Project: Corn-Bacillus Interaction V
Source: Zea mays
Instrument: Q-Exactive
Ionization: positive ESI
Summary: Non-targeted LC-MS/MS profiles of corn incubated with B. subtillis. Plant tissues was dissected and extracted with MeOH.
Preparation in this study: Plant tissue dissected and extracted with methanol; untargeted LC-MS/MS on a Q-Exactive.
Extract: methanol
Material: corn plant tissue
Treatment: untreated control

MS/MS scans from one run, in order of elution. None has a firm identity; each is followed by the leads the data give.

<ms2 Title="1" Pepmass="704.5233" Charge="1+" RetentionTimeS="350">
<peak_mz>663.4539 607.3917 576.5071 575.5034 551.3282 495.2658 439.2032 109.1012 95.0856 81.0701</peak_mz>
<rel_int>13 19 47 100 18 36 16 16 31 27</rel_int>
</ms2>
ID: Likely formula C38H71O8P ([M+NH4]+, ion C38H75NO8P+). Likely class: Glycerophospholipids. (p = 0.94).
Structure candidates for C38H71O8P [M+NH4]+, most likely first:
- CCCCCC=CCC=CCCCCCCCC(=O)OC(COC(=O)CCCCCCCCCCCCCCC)COP(=O)(O)OC: 0.30
- CCCCCC=CCC=CCCCCCCCC(=O)OCC(COP(=O)(O)OC)OC(=O)CCCCCCCCCCCCCCC (in silico): 0.04
- other: 0.66
Peak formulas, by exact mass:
- 81.0701 C6H9+
- 95.0856 C7H11+
- 109.1012 C8H13+
- 575.5034 C37H67O4+

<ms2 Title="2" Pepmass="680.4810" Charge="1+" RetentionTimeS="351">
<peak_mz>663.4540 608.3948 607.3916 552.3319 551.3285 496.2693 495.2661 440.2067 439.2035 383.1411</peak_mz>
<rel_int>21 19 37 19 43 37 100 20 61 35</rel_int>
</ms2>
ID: Likely Tris(2,4-di-tert-butylphenyl)phosphate, CC(C)(C)c1ccc(OP(=O)(Oc2ccc(C(C)(C)C)cc2C(C)(C)C)Oc2ccc(C(C)(C)C)cc2C(C)(C)C)c(C(C)(C)C)c1 (C42H63O4P, [M+NH4]+). Likely class: Organic phosphoric acids and derivatives. (p = 0.79).
Structure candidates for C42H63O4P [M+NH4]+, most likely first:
- Tris(2,4-di-tert-butylphenyl)phosphate, CC(C)(C)c1ccc(OP(=O)(Oc2ccc(C(C)(C)C)cc2C(C)(C)C)Oc2ccc(C(C)(C)C)cc2C(C)(C)C)c(C(C)(C)C)c1: 0.79
- other: 0.21
Peak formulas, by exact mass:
- 383.1411 C22H24O4P+
- 439.2035 C26H32O4P+
- 495.2661 C30H40O4P+
- 551.3285 C34H48O4P+
- 607.3916 C38H56O4P+
- 663.4540 C42H64O4P+

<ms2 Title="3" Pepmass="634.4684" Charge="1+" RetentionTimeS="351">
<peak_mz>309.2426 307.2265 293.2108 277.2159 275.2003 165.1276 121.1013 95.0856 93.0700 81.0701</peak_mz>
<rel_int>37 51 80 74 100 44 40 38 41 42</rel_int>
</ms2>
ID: Best ion formula, uncertain: C37H64NO7+. (p = 0.60).
Peak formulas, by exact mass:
- 81.0701 C6H9+
- 93.0700 C7H9+
- 95.0856 C7H11+
- 121.1013 C9H13+
- 165.1276 C11H17O+
- 275.2003 C18H27O2+
- 277.2159 C18H29O2+
- 293.2108 C18H29O3+
- 307.2265 C19H31O3+
- 309.2426 C19H33O3+

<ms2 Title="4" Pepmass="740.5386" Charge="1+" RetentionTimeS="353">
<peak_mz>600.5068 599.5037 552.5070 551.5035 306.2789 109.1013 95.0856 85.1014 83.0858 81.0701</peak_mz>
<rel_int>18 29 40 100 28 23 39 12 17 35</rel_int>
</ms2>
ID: Best ion formula, uncertain: C38H79NO10P+. Likely class: Glycerophospholipids. This scan alone may not settle the call. (p = 0.87).
Peak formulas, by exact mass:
- 81.0701 C6H9+
- 83.0858 C6H11+
- 85.1014 C6H13+
- 95.0856 C7H11+
- 109.1013 C8H13+
- 306.2789 C20H36NO+
- 551.5035 C35H67O4+

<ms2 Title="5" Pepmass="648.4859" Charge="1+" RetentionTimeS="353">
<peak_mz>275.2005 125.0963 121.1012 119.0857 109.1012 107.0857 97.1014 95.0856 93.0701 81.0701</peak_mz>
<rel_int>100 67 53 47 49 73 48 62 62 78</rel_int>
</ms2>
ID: Low-mass fragments fit 121.1012 C9H13+, 119.0857 C9H11+, 109.1012 C8H13+, 107.0857 C8H11+, 97.1014 C7H13+, 95.0856 C7H11+, 93.0701 C7H9+, 81.0701 C6H9+. Ranked ion formulas (unconfirmed): C38H66NO7+ 0.32. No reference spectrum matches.

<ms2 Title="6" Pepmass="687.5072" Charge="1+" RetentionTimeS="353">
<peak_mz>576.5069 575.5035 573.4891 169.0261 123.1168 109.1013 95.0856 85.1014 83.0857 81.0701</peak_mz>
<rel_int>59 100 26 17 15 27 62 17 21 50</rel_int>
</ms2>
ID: Low-mass fragments fit 123.1168 C9H15+, 109.1013 C8H13+, 95.0856 C7H11+, 85.1014 C6H13+, 83.0857 C6H11+, 81.0701 C6H9+. Ranked ion formulas (unconfirmed): C37H72N2O7P+ 0.12. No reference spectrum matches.

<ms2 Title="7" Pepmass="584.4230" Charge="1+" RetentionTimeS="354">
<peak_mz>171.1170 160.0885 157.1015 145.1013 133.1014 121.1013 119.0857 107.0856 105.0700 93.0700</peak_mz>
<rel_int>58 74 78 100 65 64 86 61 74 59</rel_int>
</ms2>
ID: Low-mass fragments fit 171.1170 C13H15+, 157.1015 C12H13+, 145.1013 C11H13+, 133.1014 C10H13+, 121.1013 C9H13+, 119.0857 C9H11+, 107.0856 C8H11+, 105.0700 C8H9+, 93.0700 C7H9+. No confident formula. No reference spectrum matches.

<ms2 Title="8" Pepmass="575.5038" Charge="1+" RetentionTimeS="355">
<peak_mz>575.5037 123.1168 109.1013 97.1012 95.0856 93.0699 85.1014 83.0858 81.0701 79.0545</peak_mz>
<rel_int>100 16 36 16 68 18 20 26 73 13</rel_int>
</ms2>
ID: Best ion formula, uncertain: C37H67O4+.
Peak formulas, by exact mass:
- 79.0545 C6H7+
- 81.0701 C6H9+
- 83.0858 C6H11+
- 85.1014 C6H13+
- 93.0699 C7H9+
- 95.0856 C7H11+
- 97.1012 C7H13+
- 109.1013 C8H13+
- 123.1168 C9H15+
- 575.5037 C37H67O4+ precursor

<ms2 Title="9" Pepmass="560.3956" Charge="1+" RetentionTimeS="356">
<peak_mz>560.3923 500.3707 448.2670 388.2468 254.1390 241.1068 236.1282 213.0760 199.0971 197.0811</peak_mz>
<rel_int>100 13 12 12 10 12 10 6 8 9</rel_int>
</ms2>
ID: Best ion formula, uncertain: C31H55NNaO6+. This scan alone may not settle the call. (p = 0.59).
Peak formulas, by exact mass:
- 197.0811 C10H13O4+
- 199.0971 C10H15O4+
- 213.0760 C10H13O5+
- 236.1282 C13H18NO3+
- 241.1068 C12H17O5+
- 254.1390 C13H20NO4+
- 388.2468 C21H35NNaO4+
- 448.2670 C23H39NNaO6+
- 500.3707 C29H51NNaO4+
- 560.3923 C31H55NNaO6+ precursor

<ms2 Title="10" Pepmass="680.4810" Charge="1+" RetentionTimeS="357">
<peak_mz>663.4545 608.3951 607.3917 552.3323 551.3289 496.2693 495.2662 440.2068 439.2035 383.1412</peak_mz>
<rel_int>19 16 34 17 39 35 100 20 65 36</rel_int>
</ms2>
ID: Likely Tris(2,4-di-tert-butylphenyl)phosphate, CC(C)(C)c1ccc(OP(=O)(Oc2ccc(C(C)(C)C)cc2C(C)(C)C)Oc2ccc(C(C)(C)C)cc2C(C)(C)C)c(C(C)(C)C)c1 (C42H63O4P, [M+NH4]+). Likely class: Organic phosphoric acids and derivatives. (p = 0.86).
Structure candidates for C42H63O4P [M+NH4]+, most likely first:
- Tris(2,4-di-tert-butylphenyl)phosphate, CC(C)(C)c1ccc(OP(=O)(Oc2ccc(C(C)(C)C)cc2C(C)(C)C)Oc2ccc(C(C)(C)C)cc2C(C)(C)C)c(C(C)(C)C)c1: 0.86
- other: 0.14
Peak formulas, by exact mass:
- 383.1412 C22H24O4P+
- 439.2035 C26H32O4P+
- 495.2662 C30H40O4P+
- 551.3289 C34H48O4P+
- 607.3917 C38H56O4P+
- 663.4545 C42H64O4P+

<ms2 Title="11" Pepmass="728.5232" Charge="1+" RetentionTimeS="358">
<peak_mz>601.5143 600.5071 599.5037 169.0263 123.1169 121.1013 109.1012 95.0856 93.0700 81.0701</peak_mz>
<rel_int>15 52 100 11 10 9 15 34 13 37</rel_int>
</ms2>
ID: [M+NH4]+ of C40H71O8P; probably CCCCCC=CCC=CCCCCCCCC(=O)OCC(COP(=O)(O)OC)OC(=O)CCCCCCCC=CCC=CCCCCC or a near isomer. (p = 0.72).
Structure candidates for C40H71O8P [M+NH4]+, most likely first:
- CCCCCC=CCC=CCCCCCCCC(=O)OCC(COP(=O)(O)OC)OC(=O)CCCCCCCC=CCC=CCCCCC: 0.72
- CCC=CCC=CCC=CCCCCCCCCCC(=O)OC(COC(=O)CCCCCCCC=CCCCCCC)COP(=O)(O)OC: 0.03
- other: 0.25
Peak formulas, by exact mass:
- 81.0701 C6H9+
- 93.0700 C7H9+
- 95.0856 C7H11+
- 109.1012 C8H13+
- 121.1013 C9H13+
- 123.1169 C9H15+
- 169.0263 C4H10O5P+
- 599.5037 C39H67O4+

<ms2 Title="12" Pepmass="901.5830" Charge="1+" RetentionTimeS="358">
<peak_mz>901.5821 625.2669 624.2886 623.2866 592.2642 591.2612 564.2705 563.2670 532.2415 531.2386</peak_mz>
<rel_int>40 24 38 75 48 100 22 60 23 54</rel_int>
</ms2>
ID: Likely formula C56H76N4O6 ([M+H]+, ion C56H77N4O6+). (p = 0.72).
Structure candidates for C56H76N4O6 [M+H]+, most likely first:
- C=CC1=C(C)C2=NC1=CC1=NC(=CC3=C(C)C4=C(O)C(OC)(C(=O)OC)C(=C5NC(=C2)C(C)C5CCC(=O)OCC=C(C)CCCC(C)CCCC(C)CCCC(C)C)C4=N3)C(CC)=C1C: 0.19
- other: 0.81
Peak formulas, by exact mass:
- 531.2386 C33H31N4O3+
- 563.2670 C34H35N4O4+
- 591.2612 C35H35N4O5+
- 623.2866 C36H39N4O6+
- 901.5821 C56H77N4O6+ precursor

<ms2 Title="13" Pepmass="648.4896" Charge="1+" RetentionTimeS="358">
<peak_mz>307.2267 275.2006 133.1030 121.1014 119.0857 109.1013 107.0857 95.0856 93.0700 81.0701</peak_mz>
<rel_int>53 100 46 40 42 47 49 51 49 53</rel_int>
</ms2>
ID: Low-mass fragments fit 121.1014 C9H13+, 119.0857 C9H11+, 109.1013 C8H13+, 107.0857 C8H11+, 95.0856 C7H11+, 93.0700 C7H9+, 81.0701 C6H9+. No confident formula. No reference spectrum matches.

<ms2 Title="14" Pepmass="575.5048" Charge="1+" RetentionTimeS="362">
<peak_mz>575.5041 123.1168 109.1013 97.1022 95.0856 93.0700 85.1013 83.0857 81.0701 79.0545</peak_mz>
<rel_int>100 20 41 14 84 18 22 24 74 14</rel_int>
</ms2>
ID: Ranked ion formulas (unconfirmed): C37H67O4+ 0.74. Top candidate: [M+H]+ of C37H66O4. If C37H67O4+: main product ions: 123.1168 C9H15+, 109.1013 C8H13+, 97.1022 C7H13+, 95.0856 C7H11+, 93.0700 C7H9+, 85.1013 C6H13+, 83.0857 C6H11+, 81.0701 C6H9+, 79.0545 C6H7+. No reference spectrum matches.

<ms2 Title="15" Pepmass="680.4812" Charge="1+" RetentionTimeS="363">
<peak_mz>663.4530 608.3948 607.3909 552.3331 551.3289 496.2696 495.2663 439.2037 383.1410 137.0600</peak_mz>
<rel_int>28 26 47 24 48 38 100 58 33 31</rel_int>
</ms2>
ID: Tentatively Tris(2,4-di-tert-butylphenyl)phosphate, CC(C)(C)c1ccc(OP(=O)(Oc2ccc(C(C)(C)C)cc2C(C)(C)C)Oc2ccc(C(C)(C)C)cc2C(C)(C)C)c(C(C)(C)C)c1 (C42H63O4P, [M+NH4]+). (p = 0.58).
Structure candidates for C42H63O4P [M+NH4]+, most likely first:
- Tris(2,4-di-tert-butylphenyl)phosphate, CC(C)(C)c1ccc(OP(=O)(Oc2ccc(C(C)(C)C)cc2C(C)(C)C)Oc2ccc(C(C)(C)C)cc2C(C)(C)C)c(C(C)(C)C)c1: 0.58
- other: 0.42
Peak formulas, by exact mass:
- 383.1410 C22H24O4P+
- 439.2037 C26H32O4P+
- 495.2663 C30H40O4P+
- 551.3289 C34H48O4P+
- 607.3909 C38H56O4P+
- 663.4530 C42H64O4P+
